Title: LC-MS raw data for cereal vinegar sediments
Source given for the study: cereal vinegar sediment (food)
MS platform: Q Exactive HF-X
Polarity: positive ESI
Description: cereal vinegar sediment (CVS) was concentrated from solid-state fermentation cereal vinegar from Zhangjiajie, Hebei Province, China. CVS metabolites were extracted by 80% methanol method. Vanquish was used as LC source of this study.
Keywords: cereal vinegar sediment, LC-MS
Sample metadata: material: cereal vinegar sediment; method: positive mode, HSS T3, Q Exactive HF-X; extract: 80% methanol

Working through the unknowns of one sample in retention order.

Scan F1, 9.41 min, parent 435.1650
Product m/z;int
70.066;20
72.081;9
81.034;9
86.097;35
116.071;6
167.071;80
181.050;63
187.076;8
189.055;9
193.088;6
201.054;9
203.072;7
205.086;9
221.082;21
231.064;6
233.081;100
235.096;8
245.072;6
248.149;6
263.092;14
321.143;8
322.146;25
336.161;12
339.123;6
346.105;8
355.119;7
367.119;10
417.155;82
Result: Low-mass fragments fit 116.071 C5H10NO2+, 86.097 C5H12N+, 81.034 C5H5O+, 72.081 C4H10N+, 70.066 C4H8N+. Possible markers: 86.097 (leucine or isoleucine immonium), 70.066 (proline immonium). No formula scored well. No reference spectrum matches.

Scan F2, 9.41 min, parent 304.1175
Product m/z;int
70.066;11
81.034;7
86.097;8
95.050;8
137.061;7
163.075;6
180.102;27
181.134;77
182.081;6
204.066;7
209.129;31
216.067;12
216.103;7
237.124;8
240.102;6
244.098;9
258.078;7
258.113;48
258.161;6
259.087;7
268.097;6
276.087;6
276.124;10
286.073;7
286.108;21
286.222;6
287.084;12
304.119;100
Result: Tentative composition C16H18NO5+.
Peaks:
- 304.119 precursor
- 286.108 C16H16NO4+
- 276.124 C15H18NO4+
- 276.087 C14H14NO5+
- 268.097 C16H14NO3+
- 258.113 C15H16NO3+
- 258.078 C14H12NO4+
- 244.098 C14H14NO3+
- 240.102 C15H14NO2+
- 216.103 C13H14NO2+
- 216.067 C12H10NO3+
- 204.066 C11H10NO3+
- 182.081 C9H12NO3+
- 180.102 C10H14NO2+
- 163.075 C10H11O2+
- 137.061 C8H9O2+
- 95.050 C6H7O+
- 86.097 C5H12N+
- 81.034 C5H5O+
- 70.066 C4H8N+

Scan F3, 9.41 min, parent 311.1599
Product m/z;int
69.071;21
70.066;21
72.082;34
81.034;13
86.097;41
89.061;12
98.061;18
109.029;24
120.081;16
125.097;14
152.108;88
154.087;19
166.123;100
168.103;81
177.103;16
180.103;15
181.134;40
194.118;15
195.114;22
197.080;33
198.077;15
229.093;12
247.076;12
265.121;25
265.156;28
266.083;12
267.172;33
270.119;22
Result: Likely formula C15H22N2O5 ([M+H]+, ion C15H23N2O5+).
Peaks:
- 267.172 C14H23N2O3+
- 265.156 C14H21N2O3+
- 198.077 C9H12NO4+
- 195.114 C10H15N2O2+
- 194.118 C11H16NO2+
- 181.134 C10H17N2O+
- 180.103 C10H14NO2+
- 177.103 C10H13N2O+
- 168.103 C9H14NO2+
- 166.123 C10H16NO+
- 154.087 C8H12NO2+
- 152.108 C9H14NO+
- 125.097 C8H13O+
- 120.081 C8H10N+
- 109.029 C6H5O2+
- 98.061 C5H8NO+
- 89.061 C4H9O2+
- 86.097 C5H12N+
- 81.034 C5H5O+
- 72.082 C4H10N+
- 70.066 C4H8N+
- 69.071 C5H9+

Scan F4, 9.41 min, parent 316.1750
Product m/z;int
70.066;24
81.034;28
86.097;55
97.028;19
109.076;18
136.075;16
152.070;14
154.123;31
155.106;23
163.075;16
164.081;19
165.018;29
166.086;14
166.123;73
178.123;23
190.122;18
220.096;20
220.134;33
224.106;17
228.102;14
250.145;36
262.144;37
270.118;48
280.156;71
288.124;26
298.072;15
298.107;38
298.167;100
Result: Tentative composition C15H26NO6+.
Peaks:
- 298.167 C15H24NO5+
- 280.156 C15H22NO4+
- 250.145 C14H20NO3+
- 224.106 C12H16O4+•
- 220.134 C13H18NO2+
- 178.123 C11H16NO+
- 166.123 C10H16NO+
- 165.018 C8H5O4+
- 163.075 C10H11O2+
- 154.123 C9H16NO+
- 97.028 C5H5O2+
- 86.097 C5H12N+
- 81.034 C5H5O+
- 70.066 C4H8N+

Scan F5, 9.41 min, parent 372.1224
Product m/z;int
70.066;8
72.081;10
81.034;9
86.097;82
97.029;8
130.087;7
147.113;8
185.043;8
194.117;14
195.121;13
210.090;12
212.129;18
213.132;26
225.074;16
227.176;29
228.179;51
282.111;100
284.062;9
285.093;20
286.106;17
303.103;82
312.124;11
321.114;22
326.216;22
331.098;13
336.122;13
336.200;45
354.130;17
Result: Low-mass fragments fit 147.113 C6H15N2O2+, 130.087 C6H12NO2+, 97.029 C5H5O2+, 86.097 C5H12N+, 81.034 C5H5O+, 72.081 C4H10N+, 70.066 C4H8N+. Possible markers: 86.097 (leucine or isoleucine immonium). No formula scored well. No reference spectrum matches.

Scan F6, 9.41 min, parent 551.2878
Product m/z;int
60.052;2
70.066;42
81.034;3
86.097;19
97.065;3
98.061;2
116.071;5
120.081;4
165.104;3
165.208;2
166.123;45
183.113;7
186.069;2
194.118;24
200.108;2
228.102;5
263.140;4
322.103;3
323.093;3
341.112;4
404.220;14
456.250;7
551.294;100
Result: Low-mass fragments fit 166.123 C10H16NO+, 165.104 C9H13N2O+, 120.081 C8H10N+, 116.071 C5H10NO2+, 98.061 C5H8NO+, 97.065 C6H9O+, 86.097 C5H12N+, 81.034 C5H5O+, 70.066 C4H8N+. Possible markers: 86.097 (leucine or isoleucine immonium), 70.066 (proline immonium). No formula scored well. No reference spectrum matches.

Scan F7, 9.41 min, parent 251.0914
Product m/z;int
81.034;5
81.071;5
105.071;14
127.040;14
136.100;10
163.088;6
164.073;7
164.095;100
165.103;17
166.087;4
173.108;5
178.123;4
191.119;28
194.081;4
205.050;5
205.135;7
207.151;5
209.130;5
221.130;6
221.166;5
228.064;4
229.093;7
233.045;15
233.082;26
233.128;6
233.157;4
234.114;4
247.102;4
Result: Tentative composition C13H15O5+. This ion alone may not settle the call. Much of the strong signal is not assigned to this ion.

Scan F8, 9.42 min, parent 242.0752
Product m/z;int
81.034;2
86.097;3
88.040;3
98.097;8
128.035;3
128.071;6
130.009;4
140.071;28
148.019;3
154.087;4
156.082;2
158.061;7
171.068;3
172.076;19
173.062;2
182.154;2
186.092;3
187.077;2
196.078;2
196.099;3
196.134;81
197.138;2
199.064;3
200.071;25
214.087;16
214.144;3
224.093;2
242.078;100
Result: No formula scored well. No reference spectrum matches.

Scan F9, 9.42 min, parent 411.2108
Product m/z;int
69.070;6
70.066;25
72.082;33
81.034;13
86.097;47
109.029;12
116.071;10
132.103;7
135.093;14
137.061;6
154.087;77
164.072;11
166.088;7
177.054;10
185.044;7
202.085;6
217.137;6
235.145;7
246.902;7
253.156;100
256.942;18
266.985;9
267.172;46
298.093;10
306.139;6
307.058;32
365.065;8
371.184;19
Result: Tentative composition C18H32N2NaO7+. This ion alone may not settle the call.
Peaks:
- 267.172 C14H23N2O3+
- 253.156 C13H21N2O3+
- 235.145 C13H19N2O2+
- 202.085 C10H13NNaO2+
- 185.044 C6H10NaO5+
- 166.088 C9H12NO2+
- 164.072 C9H10NO2+
- 154.087 C8H12NO2+
- 135.093 C8H11N2+
- 132.103 C6H14NO2+
- 116.071 C5H10NO2+
- 109.029 C6H5O2+
- 86.097 C5H12N+
- 81.034 C5H5O+
- 72.082 C4H10N+
- 70.066 C4H8N+
- 69.070 C5H9+

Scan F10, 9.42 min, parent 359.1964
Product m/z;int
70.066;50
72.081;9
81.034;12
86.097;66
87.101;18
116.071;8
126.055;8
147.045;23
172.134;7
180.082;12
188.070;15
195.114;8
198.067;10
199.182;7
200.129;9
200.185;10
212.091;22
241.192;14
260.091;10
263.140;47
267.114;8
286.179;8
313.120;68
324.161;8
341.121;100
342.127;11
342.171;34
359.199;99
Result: Precursor loses NH3 to 342.171. Low-mass fragments fit 172.134 C9H18NO2+, 126.055 C6H8NO2+, 116.071 C5H10NO2+, 86.097 C5H12N+, 81.034 C5H5O+, 72.081 C4H10N+, 70.066 C4H8N+. Possible markers: 86.097 (leucine or isoleucine immonium), 70.066 (proline immonium). No formula scored well. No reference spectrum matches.

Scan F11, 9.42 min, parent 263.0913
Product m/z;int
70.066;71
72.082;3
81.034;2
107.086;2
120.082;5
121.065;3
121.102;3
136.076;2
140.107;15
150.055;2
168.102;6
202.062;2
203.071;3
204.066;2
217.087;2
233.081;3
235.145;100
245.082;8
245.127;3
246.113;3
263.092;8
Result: Low-mass fragments fit 120.082 C8H10N+, 70.066 C4H8N+. Possible markers: 70.066 (proline immonium). No formula scored well. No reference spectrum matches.

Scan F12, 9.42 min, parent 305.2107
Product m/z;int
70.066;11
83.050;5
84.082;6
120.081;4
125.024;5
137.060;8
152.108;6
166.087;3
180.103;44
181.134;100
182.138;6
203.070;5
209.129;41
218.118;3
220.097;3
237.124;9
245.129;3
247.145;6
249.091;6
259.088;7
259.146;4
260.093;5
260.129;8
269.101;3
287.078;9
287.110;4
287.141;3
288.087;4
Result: Low-mass fragments fit 84.082 C5H10N+, 70.066 C4H8N+. No formula scored well. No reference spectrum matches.

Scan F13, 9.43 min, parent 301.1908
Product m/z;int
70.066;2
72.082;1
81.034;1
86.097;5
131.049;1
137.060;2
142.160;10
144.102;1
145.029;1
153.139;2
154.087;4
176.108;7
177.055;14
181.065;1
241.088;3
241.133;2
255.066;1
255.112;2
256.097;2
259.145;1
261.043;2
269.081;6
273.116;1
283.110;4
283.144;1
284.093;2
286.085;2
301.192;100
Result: Low-mass fragments fit 154.087 C8H12NO2+, 144.102 C7H14NO2+, 142.160 C9H20N+, 86.097 C5H12N+, 81.034 C5H5O+, 72.082 C4H10N+, 70.066 C4H8N+. Possible markers: 86.097 (leucine or isoleucine immonium), 70.066 (proline immonium). No formula scored well. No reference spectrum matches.

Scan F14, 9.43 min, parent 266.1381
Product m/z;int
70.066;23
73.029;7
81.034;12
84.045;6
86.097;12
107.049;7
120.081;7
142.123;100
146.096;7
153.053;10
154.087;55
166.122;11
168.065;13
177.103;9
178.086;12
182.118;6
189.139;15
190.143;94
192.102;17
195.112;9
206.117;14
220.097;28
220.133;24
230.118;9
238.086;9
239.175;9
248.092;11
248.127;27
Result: Tentative composition C14H20NO4+.

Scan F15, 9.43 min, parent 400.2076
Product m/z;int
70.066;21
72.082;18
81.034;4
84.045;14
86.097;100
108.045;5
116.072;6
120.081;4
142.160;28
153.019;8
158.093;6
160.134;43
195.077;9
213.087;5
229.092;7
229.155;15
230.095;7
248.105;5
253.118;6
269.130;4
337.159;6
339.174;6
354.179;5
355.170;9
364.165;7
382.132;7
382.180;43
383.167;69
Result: Low-mass fragments fit 160.134 C8H18NO2+, 158.093 C6H12N3O2+, 142.160 C9H20N+, 116.072 C5H10NO2+, 86.097 C5H12N+, 84.045 C4H6NO+, 72.082 C4H10N+. Possible markers: 86.097 (leucine or isoleucine immonium). No formula scored well. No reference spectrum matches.
